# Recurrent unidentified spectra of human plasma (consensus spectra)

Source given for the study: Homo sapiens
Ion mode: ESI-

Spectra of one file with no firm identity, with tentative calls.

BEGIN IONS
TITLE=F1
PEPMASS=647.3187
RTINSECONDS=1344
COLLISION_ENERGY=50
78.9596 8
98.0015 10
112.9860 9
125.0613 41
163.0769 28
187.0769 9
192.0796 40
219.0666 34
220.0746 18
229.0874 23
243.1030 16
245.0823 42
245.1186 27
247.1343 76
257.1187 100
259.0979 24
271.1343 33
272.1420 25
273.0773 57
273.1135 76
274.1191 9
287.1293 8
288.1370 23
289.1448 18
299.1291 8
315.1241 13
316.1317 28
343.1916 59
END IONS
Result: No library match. No confident formula.

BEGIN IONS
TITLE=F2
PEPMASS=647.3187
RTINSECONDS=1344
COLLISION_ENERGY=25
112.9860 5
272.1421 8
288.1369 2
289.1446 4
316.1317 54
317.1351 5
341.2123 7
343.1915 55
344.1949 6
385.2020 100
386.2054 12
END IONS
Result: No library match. Formula candidates: C33H47N2O11- (95% of fragment height).

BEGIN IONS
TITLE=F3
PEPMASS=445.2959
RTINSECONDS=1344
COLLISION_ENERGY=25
78.9588 1
112.9851 1
168.0428 4 C8H8O4-•
445.2954 100 C27H41O5- precursor
END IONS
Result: Composition C27H41O5-; not identified further. A better scan would help confirm this.

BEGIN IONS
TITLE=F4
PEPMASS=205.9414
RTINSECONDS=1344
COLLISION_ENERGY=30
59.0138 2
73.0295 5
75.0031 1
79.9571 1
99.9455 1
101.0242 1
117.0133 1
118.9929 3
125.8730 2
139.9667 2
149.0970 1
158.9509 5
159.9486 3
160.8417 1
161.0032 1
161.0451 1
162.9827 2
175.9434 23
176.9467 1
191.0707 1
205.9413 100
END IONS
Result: Ion C6H2Cl2NO3-, likely [M-H]- of C6H3Cl2NO3; structure open.

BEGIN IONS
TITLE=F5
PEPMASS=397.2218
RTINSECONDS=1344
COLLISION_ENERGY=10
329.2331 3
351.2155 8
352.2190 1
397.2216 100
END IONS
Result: Ion formula probably C21H33O7-. A better scan would help confirm this.

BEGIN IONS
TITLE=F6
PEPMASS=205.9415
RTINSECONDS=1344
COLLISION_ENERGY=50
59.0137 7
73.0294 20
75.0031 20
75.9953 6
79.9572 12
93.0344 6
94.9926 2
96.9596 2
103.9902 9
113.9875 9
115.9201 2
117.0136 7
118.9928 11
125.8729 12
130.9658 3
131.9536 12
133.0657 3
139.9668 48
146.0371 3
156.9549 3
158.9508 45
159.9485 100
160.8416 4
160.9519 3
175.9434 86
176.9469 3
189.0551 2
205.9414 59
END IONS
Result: Ion C6H2Cl2NO3-, likely [M-H]- of C6H3Cl2NO3; structure open.

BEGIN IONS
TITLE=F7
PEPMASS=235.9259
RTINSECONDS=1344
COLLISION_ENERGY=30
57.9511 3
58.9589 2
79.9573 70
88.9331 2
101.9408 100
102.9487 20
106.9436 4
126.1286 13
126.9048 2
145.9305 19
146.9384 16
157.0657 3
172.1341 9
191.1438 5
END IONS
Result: Likely inorganic or metal-containing ion.

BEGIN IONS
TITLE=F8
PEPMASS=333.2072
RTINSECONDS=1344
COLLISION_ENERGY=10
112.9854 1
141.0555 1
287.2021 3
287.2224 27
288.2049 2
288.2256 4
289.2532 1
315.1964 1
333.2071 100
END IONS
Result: Composition C20H29O4-; not identified further. A better scan would help confirm this.

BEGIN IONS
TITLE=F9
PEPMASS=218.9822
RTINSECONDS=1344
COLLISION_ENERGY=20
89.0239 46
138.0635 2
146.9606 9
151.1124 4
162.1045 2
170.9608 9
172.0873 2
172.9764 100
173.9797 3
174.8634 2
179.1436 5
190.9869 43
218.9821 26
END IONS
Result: Likely inorganic or metal-containing ion.

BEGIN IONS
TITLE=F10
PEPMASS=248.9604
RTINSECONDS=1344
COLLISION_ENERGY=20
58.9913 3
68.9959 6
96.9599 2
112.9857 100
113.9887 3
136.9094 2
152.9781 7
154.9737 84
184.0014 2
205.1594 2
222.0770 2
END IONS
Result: Likely inorganic or metal-containing ion.

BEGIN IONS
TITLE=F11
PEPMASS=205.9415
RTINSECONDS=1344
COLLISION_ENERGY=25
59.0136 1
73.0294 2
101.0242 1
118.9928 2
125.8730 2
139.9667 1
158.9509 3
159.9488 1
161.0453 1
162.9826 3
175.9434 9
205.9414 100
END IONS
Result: Ion C6H2Cl2NO3-, likely [M-H]- of C6H3Cl2NO3; structure open.

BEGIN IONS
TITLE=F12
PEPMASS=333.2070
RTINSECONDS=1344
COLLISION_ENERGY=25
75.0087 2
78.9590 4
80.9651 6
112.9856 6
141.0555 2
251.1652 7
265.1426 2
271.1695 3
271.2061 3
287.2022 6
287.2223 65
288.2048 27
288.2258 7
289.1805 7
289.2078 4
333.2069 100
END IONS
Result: Composition C20H29O4-; not identified further. A better scan would help confirm this.

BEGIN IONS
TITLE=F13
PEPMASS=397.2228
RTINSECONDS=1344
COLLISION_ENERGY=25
59.0136 10 C2H3O2-
69.0344 7 C4H5O-
71.0136 13 C3H3O2-
75.0085 34 C2H3O3-
85.0293 21 C4H5O2-
87.0085 8 C3H3O3-
113.0241 25 C5H5O3-
137.0969 16 C9H13O-
138.1002 11
153.1282 12 C10H17O-
154.1316 11
169.0867 29 C9H13O3-
170.0901 21
181.0868 26 C10H13O3-
182.0901 22
193.0867 15 C11H13O3-
223.1337 18 C13H19O3-
291.1600 42 C17H23O4-
317.1760 7 C19H25O4- loss of C2H8O3
317.2117 7 C20H29O3- loss of CH4O4
329.2332 15
351.2158 20 C20H31O5- loss of CH2O2
352.2208 66
353.2332 37 C20H33O5- loss of CO2
361.1654 9
361.2382 14
379.1758 11
397.2234 100 C21H33O7- precursor
END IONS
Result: Ion formula probably C21H33O7-.

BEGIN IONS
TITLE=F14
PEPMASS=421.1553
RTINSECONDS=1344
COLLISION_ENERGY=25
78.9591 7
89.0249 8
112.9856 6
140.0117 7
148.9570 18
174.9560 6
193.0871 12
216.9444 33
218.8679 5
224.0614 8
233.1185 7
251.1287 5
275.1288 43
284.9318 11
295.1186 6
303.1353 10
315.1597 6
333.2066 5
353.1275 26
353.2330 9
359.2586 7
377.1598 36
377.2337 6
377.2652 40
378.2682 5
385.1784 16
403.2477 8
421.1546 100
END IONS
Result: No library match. No confident formula. Precursor loses HCl to 385.1784. By mass alone: 89.0249 C3H5O3-.

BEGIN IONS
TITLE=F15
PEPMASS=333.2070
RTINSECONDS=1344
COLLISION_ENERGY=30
57.0342 1 C3H5O-
59.0135 1 C2H3O2-
71.0499 1 C4H7O-
78.9587 1
80.9647 1
84.0213 2
96.9691 1
111.0811 1 C7H11O-
112.0162 9 C5H4O3-•
112.9852 2
137.0970 6 C9H13O-
180.0788 2 C10H12O3-•
251.1653 1 C15H23O3- loss of C5H6O
261.1479 1
271.1698 1 C18H23O2- loss of C2H6O2
287.2016 2 C19H27O2- loss of CH2O2
287.2226 2
288.2049 10
289.1798 1 C18H25O3- loss of C2H4O
289.2075 2
333.2069 100 C20H29O4- precursor
END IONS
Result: Composition C20H29O4-; not identified further.

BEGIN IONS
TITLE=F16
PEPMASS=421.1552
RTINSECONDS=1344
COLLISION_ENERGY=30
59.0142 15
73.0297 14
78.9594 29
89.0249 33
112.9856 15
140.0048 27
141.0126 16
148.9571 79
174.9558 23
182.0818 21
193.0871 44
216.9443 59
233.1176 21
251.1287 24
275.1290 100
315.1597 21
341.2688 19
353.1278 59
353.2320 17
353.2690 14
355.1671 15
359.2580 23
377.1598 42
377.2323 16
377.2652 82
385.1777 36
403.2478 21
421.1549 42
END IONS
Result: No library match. No confident formula. Precursor loses HCl to 385.1777. By mass alone: 89.0249 C3H5O3-, 73.0297 C3H5O2-, 59.0142 C2H3O2-.

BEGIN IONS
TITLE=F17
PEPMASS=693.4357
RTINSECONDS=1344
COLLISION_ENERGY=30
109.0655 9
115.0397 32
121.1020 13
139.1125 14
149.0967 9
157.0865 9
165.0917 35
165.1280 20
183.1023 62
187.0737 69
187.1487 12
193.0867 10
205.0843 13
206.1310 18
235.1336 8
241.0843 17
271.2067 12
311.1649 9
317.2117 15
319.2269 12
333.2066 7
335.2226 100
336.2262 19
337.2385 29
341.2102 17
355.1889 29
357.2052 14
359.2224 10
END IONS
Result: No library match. No confident formula. By mass alone: 165.1280 C11H17O-, 157.0865 C8H13O3-, 149.0967 C10H13O-, 139.1125 C9H15O-, 121.1020 C9H13-, 115.0397 C5H7O3-, 109.0655 C7H9O-.

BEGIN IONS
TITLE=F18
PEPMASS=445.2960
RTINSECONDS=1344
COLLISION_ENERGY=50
57.0349 3 C3H5O-
69.0349 4 C4H5O-
74.0250 3
75.0090 4 C2H3O3-
78.9597 30
79.9580 12
80.9655 4
85.0297 3 C4H5O2-
96.9606 57
98.9559 3
106.9809 3
123.0820 37 C8H11O-
124.0073 4
126.9050 4
168.0431 3
221.1544 3 C14H21O2-
275.2020 11 C18H27O2-
291.1965 6 C18H27O3-
293.2121 11 C18H29O3-
303.1966 19 C19H27O3-
365.2844 5 C26H37O- loss of CH4O4
381.2423 4 C25H33O3- loss of C2H8O2
385.1682 8
409.2742 10 C27H37O3- loss of 2 H2O
427.2162 5
427.2849 49 C27H39O4- loss of H2O
428.2880 9
445.2954 100 C27H41O5- precursor
END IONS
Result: Composition C27H41O5-; not identified further.

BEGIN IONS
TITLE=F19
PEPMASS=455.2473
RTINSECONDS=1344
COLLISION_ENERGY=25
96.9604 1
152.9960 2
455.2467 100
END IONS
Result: Ion formula probably C24H39O6S-.
